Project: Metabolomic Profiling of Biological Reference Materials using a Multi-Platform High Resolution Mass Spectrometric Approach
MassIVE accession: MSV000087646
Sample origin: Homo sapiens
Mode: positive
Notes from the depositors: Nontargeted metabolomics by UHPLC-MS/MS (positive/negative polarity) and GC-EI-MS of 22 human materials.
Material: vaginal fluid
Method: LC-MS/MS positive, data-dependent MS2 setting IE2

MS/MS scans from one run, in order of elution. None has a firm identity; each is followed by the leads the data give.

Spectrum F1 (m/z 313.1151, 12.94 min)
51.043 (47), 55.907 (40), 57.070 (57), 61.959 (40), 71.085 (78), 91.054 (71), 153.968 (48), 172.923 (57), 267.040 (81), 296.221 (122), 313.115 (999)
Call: Composition C15H18N2NaO4+; not identified further. This ion alone may not settle the call.

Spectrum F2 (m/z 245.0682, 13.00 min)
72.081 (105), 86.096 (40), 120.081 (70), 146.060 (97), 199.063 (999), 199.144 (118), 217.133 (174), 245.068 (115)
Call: Neutral losses: CH2O2 to 199.063. Best ion formula, uncertain: C10H14ClN2O3+.

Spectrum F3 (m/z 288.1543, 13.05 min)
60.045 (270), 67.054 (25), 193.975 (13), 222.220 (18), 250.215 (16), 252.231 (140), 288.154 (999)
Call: Low-mass fragments fit 67.054 C5H7+, 60.045 C2H6NO+. No confident formula. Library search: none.
